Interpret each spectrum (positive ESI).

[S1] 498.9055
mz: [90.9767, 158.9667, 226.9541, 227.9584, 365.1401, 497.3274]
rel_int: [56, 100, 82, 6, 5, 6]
Reads as salt cluster ion (C7H3O10F6Na6+). Elutes at 683 s.

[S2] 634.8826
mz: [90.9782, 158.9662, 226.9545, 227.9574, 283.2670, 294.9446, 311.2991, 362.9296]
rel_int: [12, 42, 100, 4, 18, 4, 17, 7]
Reads as inorganic or metal-containing ion. Elutes at 688 s.

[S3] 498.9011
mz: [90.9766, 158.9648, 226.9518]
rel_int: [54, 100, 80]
Reads as salt cluster ion (C7H3O10F6Na6+). Elutes at 731 s.

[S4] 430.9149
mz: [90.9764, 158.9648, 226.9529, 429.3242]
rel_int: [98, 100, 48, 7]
Reads as inorganic or metal-containing ion. Elutes at 728 s.

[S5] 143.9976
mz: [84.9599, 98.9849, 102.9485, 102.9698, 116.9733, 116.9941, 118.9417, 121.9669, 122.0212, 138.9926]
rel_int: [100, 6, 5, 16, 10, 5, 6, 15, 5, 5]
Reads as inorganic or metal-containing ion. Elutes at 737 s.

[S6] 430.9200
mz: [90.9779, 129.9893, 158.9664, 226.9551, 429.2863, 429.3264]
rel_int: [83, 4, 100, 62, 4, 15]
Reads as salt cluster ion (C6H6O12Na7+). Elutes at 664 s.

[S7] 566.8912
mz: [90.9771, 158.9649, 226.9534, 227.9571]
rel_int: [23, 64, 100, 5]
Reads as inorganic or metal-containing ion. Elutes at 710 s.

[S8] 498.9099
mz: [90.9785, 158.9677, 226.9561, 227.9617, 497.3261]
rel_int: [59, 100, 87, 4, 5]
Reads as inorganic or metal-containing ion. Elutes at 638 s.

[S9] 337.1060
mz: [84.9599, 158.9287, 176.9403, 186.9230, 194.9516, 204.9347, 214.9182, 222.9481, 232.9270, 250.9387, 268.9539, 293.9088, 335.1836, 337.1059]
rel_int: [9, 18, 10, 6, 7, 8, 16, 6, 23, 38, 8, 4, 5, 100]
Tentative composition C18H18NaO5+. Another ion of the same compound would help confirm this. Elutes at 738 s.

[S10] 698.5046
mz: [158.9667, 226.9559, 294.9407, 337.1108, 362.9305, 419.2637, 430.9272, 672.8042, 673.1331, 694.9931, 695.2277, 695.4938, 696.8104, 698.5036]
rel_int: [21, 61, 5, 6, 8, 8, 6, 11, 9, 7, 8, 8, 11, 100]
Reads as inorganic or metal-containing ion. Elutes at 625 s.

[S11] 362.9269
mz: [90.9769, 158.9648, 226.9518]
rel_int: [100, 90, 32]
Reads as inorganic or metal-containing ion. Elutes at 732 s.

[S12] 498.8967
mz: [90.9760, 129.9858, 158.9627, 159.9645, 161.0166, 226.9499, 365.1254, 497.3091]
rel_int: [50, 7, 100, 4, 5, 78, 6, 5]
Reads as inorganic or metal-containing ion. Elutes at 648 s.

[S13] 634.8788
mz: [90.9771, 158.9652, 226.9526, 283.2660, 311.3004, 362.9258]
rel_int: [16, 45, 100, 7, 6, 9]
Reads as inorganic or metal-containing ion. Elutes at 718 s.

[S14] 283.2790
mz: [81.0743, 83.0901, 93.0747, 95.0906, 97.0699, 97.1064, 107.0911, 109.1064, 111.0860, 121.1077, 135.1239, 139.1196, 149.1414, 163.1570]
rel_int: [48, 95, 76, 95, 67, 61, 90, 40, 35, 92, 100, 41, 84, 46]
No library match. No confident formula. Elutes at 429 s.

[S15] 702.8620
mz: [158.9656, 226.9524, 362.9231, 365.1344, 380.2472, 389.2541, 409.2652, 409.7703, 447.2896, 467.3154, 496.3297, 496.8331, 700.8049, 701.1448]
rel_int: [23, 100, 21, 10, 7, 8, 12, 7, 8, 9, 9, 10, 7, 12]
Reads as salt cluster ion (C7H14O21P2Na9+). This scan alone may not settle the call. Elutes at 726 s.

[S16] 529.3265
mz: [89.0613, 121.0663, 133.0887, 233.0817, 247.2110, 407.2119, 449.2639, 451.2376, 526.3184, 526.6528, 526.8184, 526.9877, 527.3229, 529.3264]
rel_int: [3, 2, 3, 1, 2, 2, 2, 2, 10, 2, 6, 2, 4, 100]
Composition C26H51NaO7P+; not identified further. Another ion of the same compound would help confirm this. Elutes at 422 s.

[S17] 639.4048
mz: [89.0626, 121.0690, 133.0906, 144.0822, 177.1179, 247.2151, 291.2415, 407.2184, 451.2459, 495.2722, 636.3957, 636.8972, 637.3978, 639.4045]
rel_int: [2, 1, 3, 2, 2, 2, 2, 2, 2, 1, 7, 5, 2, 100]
Tentative composition C33H60NaO10+. Another ion of the same compound would help confirm this. Elutes at 417 s.

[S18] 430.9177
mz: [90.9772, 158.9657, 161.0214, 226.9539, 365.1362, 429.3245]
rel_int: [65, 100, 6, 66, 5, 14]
Reads as salt cluster ion (C6H6O12Na7+). Elutes at 696 s.

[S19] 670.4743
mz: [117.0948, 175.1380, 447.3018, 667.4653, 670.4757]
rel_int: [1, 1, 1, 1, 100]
Tentative composition C35H70NNaO7P+. Another ion of the same compound would help confirm this. Elutes at 526 s.

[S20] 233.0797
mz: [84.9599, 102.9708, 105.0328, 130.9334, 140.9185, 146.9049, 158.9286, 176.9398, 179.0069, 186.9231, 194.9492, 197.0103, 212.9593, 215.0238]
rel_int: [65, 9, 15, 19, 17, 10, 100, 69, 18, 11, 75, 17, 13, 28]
Reads as inorganic or metal-containing ion. Elutes at 738 s.

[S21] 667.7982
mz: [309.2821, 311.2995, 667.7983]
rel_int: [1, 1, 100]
Reads as inorganic or metal-containing ion. This scan alone may not settle the call. Elutes at 679 s.

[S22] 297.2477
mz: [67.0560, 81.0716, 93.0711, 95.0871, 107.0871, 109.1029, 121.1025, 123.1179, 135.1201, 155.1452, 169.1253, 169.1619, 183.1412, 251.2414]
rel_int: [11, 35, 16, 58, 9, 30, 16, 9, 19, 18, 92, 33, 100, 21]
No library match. No confident formula. Mass differences fit CH2O2 to 251.2414. By mass alone: 155.1452 C10H19O+, 95.0871 C7H11+, 93.0711 C7H9+, 81.0716 C6H9+, 67.0560 C5H7+. Elutes at 421 s.

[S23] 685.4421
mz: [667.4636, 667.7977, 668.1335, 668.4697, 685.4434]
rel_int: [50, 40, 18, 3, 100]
Tentative composition C42H63NaO4P+. Another ion of the same compound would help confirm this. Some main peaks are unassigned, so the spectrum may be mixed. Elutes at 681 s.

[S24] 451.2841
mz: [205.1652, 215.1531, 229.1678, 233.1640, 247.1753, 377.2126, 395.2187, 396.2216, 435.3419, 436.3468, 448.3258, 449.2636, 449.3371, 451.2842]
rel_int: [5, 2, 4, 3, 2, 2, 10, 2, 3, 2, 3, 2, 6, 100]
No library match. No confident formula. Mass differences fit C4H8 to 395.2187. Elutes at 470 s.

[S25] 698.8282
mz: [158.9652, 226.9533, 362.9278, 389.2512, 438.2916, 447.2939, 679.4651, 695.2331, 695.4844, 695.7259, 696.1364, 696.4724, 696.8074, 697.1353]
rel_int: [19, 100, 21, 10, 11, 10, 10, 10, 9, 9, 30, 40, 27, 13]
Reads as inorganic or metal-containing ion. This scan alone may not settle the call. Elutes at 709 s.

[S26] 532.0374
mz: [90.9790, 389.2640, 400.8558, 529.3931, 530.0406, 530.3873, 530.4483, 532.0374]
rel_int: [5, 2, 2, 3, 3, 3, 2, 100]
Reads as inorganic or metal-containing ion. This scan alone may not settle the call. Elutes at 576 s.

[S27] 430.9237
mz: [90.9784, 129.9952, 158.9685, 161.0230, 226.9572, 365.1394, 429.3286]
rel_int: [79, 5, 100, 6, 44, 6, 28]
Reads as inorganic or metal-containing ion. Elutes at 596 s.

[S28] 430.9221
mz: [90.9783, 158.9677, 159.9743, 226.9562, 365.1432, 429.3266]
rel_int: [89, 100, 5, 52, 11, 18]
Reads as inorganic or metal-containing ion. Elutes at 633 s.

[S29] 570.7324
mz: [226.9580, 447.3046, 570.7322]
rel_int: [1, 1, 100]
Reads as inorganic or metal-containing ion. This scan alone may not settle the call. Elutes at 601 s.

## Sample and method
Organism: Homo sapiens
Instrument: impact
Sample: material: feces; extract: methanol-water (1:1); method: C18 reverse phase, positive ESI, Bruker Maxis Impact; clinical group: healthy
Study: SEED Grants - - Fecal
Accession: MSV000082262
